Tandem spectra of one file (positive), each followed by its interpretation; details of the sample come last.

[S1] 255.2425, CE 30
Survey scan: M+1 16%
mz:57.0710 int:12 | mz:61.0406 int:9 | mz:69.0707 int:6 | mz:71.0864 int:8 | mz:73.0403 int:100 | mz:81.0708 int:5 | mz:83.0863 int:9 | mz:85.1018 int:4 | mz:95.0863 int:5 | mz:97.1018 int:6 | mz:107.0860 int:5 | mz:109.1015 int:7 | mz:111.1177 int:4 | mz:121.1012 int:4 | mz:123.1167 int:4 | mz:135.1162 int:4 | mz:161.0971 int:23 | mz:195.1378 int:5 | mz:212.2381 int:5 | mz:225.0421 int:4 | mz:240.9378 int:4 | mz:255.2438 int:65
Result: Ion formula probably C15H31N2O+. The call may need more than this one scan. Retention 13.9 min.
Peaks:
- 57.0710: C4H9+
- 69.0707: C5H9+
- 71.0864: C5H11+
- 73.0403: C2H5N2O+
- 81.0708: C6H9+
- 83.0863: C6H11+
- 85.1018: C6H13+
- 95.0863: C7H11+
- 97.1018: C7H13+
- 107.0860: C8H11+
- 109.1015: C8H13+
- 121.1012: C9H13+
- 212.2381: C14H30N+
- 255.2438: precursor

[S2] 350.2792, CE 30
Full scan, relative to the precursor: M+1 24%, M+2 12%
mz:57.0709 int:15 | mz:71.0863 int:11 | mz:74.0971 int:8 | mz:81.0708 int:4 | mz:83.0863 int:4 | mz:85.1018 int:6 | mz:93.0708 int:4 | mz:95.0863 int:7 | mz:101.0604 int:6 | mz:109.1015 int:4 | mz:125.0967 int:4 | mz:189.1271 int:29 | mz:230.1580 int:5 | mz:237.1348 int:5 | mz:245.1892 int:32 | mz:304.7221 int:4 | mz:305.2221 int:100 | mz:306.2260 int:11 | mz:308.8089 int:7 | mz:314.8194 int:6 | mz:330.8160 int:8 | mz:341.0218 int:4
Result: Ion formula probably C20H36N3O2+. Retention 14.0 min.

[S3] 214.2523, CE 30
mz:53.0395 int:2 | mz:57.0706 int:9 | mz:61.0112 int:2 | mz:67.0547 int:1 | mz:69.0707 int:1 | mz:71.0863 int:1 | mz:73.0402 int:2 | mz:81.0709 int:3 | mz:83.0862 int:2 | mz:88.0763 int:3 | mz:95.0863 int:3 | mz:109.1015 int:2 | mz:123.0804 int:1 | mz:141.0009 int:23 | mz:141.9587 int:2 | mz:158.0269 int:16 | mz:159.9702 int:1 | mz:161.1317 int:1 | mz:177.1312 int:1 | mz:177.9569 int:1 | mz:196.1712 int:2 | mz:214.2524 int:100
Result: Ion formula probably C14H32N+. Retention 14.0 min.

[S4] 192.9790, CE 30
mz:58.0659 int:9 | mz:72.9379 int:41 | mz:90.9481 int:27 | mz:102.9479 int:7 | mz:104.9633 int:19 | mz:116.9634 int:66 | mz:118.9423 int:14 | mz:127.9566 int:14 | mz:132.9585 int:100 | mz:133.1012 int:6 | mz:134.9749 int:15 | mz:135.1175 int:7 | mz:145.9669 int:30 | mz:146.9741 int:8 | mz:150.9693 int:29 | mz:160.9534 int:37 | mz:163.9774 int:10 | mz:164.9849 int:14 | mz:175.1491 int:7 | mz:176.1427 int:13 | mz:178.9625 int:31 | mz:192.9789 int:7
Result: Reads as inorganic or metal-containing ion. Retention 14.0 min.

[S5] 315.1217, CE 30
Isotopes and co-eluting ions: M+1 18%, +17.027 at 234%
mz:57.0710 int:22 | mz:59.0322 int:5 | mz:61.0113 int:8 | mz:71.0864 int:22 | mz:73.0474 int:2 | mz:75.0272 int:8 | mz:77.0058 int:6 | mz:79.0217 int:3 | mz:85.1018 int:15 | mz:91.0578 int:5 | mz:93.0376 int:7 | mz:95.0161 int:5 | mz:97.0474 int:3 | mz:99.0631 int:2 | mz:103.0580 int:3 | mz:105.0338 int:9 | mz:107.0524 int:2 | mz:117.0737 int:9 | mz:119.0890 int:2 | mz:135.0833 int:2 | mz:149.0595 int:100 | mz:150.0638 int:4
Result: Likely Diethylene glycol dibenzoate, O=C(OCCOCCOC(=O)c1ccccc1)c1ccccc1 or a close isomer (C18H18O5, [M+H]+). Retention 14.0 min.
Possible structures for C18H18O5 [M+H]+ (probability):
- 47% Diethylene glycol dibenzoate, O=C(OCCOCCOC(=O)c1ccccc1)c1ccccc1
- 53% not listed
Peaks:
- 57.0710: C4H9+
- 71.0864: C5H11+
- 85.1018: C6H13+
- 105.0338: C7H5O+
- 149.0595: C9H9O2+

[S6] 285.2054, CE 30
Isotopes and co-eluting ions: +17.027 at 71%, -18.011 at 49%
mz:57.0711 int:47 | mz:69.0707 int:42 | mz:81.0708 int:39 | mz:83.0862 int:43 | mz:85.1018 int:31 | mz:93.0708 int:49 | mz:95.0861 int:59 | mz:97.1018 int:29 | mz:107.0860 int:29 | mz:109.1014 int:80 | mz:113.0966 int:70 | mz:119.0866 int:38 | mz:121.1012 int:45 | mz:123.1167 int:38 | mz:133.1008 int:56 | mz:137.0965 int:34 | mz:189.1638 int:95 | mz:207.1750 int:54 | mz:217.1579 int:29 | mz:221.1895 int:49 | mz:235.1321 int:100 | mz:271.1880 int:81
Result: Ion C16H29O4+, likely [M+H]+ of C16H28O4; structure open. Retention 14.0 min.
Peaks:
- 69.0707: C5H9+
- 81.0708: C6H9+
- 83.0862: C6H11+
- 85.1018: C6H13+
- 93.0708: C7H9+
- 95.0861: C7H11+
- 97.1018: C7H13+
- 107.0860: C8H11+
- 109.1014: C8H13+
- 113.0966: C7H13O+
- 119.0866: C9H11+
- 121.1012: C9H13+
- 123.1167: C9H15+
- 133.1008: C10H13+
- 137.0965: C9H13O+
- 189.1638: C14H21+
- 207.1750: C14H23O+

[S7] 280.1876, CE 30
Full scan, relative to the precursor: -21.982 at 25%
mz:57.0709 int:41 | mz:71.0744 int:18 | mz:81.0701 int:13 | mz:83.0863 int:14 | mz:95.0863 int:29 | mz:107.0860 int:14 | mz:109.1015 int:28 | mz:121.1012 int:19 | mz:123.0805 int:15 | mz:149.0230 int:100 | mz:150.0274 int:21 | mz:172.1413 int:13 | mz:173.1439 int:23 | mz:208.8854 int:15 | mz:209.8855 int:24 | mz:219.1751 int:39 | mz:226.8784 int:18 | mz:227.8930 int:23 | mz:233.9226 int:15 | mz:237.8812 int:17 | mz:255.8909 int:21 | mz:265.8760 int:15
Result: Ion formula C14H27NNaO3+; adduct and structure open. This ion alone may not settle the call. Retention 13.9 min.

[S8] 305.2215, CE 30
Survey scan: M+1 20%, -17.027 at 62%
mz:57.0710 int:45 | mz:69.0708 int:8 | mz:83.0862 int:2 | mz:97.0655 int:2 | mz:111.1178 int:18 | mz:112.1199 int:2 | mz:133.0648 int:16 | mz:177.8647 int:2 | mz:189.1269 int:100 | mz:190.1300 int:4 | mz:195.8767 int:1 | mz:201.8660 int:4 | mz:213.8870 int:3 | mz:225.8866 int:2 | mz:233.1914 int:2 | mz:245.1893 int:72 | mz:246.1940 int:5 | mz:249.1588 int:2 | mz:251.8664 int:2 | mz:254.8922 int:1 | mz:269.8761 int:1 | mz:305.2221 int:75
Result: Ion formula C18H29N2O2+; adduct and structure open. This ion alone may not settle the call. Retention 14.0 min.

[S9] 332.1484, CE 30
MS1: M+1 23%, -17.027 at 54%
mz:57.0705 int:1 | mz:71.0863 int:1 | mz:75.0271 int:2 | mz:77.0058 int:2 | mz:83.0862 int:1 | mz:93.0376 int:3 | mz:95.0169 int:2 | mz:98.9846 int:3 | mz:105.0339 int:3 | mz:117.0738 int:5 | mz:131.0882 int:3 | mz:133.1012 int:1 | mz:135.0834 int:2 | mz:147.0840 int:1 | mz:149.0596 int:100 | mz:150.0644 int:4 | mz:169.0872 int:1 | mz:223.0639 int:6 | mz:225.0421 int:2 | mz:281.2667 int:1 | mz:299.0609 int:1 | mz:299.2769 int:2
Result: Ion C18H22NO5+, likely [M+NH4]+ of C18H18O5; structure open. This scan alone may not settle the call. Retention 14.0 min.
Peaks:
- 149.0596: C9H9O2+

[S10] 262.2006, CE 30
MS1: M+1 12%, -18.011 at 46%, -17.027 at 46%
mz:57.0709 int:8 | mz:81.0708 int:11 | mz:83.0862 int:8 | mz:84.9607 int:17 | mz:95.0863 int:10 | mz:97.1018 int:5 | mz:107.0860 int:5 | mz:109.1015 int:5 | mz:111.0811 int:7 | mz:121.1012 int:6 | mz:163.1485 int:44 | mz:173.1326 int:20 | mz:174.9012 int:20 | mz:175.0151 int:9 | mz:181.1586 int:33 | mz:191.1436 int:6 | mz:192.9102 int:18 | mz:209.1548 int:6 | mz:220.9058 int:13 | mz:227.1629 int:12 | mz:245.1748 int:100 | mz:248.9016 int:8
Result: [M+NH4]+ of C13H24O4; a weak lead is Brassylic acid, O=C(O)CCCCCCCCCCCC(=O)O or something close to it. Class: Fatty Acyls. Retention 14.0 min.
Possible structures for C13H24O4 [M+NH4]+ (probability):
- 64% Brassylic acid, O=C(O)CCCCCCCCCCCC(=O)O
- 36% not listed
Peaks:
- 57.0709: C4H9+
- 81.0708: C6H9+
- 83.0862: C6H11+
- 95.0863: C7H11+
- 97.1018: C7H13+
- 107.0860: C8H11+
- 109.1015: C8H13+
- 111.0811: C7H11O+
- 121.1012: C9H13+
- 163.1485: C12H19+
- 173.1326: C13H17+
- 181.1586: C12H21O+
- 191.1436: C13H19O+
- 209.1548: C13H21O2+
- 245.1748: C13H25O4+

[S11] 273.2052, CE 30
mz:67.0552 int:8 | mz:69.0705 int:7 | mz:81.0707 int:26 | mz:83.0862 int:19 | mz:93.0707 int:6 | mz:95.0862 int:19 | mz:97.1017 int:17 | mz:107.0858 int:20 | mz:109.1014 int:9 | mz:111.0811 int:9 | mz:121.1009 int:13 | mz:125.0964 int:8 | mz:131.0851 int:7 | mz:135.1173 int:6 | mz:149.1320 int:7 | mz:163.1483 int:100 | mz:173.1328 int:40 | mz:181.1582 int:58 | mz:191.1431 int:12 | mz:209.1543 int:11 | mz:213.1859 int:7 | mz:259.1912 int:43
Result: Ion C15H29O4+, likely [M+H]+ of C15H28O4; structure open. Class: Fatty Acyls. Retention 14.1 min.
Possible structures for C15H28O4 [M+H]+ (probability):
- 15% Dimethyl brassylate, COC(=O)CCCCCCCCCCCC(=O)OC
- 85% not listed
Peaks:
- 67.0552: C5H7+
- 69.0705: C5H9+
- 81.0707: C6H9+
- 83.0862: C6H11+
- 93.0707: C7H9+
- 95.0862: C7H11+
- 97.1017: C7H13+
- 107.0858: C8H11+
- 109.1014: C8H13+
- 111.0811: C7H11O+
- 121.1009: C9H13+
- 125.0964: C8H13O+
- 131.0851: C10H11+
- 135.1173: C10H15+
- 163.1483: C12H19+
- 173.1328: C13H17+
- 191.1431: C13H19O+
- 209.1543: C13H21O2+
- 213.1859: C13H25O2+
- 259.1912: C14H27O4+

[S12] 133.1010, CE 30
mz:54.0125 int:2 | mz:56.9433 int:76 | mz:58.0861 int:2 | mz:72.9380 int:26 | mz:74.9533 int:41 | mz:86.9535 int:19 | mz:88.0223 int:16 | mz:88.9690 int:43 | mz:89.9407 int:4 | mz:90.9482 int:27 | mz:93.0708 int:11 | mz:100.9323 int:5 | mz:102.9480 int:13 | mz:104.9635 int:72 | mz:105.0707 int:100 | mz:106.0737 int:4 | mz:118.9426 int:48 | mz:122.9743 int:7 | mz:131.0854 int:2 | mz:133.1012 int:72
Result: Reads as inorganic or metal-containing ion. The spectrum may be mixed. Retention 14.0 min.

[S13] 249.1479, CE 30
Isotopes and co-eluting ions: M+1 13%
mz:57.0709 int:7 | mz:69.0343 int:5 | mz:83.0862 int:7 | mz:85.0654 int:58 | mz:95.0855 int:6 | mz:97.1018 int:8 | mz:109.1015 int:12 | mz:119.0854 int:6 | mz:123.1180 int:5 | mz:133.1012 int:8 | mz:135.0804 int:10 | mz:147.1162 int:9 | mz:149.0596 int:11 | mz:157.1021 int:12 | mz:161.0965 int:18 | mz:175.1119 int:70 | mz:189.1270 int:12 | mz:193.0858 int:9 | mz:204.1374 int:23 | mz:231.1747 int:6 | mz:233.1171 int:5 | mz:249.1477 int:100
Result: Losses from the precursor: C4H8 to 193.0858, C2H4O2 to 189.1270. Small ions: 157.1021 C12H13+, 133.1012 C10H13+, 109.1015 C8H13+, 97.1018 C7H13+, 95.0855 C7H11+, 85.0654 C5H9O+, 83.0862 C6H11+, 69.0343 C4H5O+. Retention 14.0 min.

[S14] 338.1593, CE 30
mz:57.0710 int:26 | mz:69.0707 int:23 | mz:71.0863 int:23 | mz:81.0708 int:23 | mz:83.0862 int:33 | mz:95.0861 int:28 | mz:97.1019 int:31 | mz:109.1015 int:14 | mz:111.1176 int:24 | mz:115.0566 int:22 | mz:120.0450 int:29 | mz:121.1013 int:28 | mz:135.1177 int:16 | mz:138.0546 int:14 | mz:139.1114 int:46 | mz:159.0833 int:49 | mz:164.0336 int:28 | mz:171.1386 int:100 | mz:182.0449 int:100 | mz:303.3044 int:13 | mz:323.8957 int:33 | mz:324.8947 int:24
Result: Ion formula probably C17H24NO6+. The spectrum may be mixed. Retention 13.9 min.
Peaks:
- 57.0710: C4H9+
- 69.0707: C5H9+
- 71.0863: C5H11+
- 81.0708: C6H9+
- 83.0862: C6H11+
- 95.0861: C7H11+
- 97.1019: C7H13+
- 109.1015: C8H13+
- 111.1176: C8H15+
- 120.0450: C7H6NO+
- 121.1013: C9H13+
- 135.1177: C10H15+
- 138.0546: C7H8NO2+
- 139.1114: C9H15O+
- 171.1386: C10H19O2+
- 182.0449: C8H8NO4+

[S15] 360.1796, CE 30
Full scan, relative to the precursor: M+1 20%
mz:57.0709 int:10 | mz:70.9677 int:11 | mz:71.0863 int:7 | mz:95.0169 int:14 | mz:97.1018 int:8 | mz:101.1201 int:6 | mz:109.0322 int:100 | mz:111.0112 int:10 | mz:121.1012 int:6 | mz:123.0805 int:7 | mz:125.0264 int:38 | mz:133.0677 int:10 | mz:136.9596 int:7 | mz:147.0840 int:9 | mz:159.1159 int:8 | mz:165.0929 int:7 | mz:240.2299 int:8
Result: Ion formula probably C20H26NO5+. This scan alone may not settle the call. Some main peaks are unassigned, so the spectrum may be mixed. Retention 14.0 min.

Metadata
Species: Homo sapiens
MS platform: Agilent 6545 QTOF
Material: breast cancer cells
Extract: 80% methanol
Genotype: control (empty vector)
Strain: MDA-MB-231
This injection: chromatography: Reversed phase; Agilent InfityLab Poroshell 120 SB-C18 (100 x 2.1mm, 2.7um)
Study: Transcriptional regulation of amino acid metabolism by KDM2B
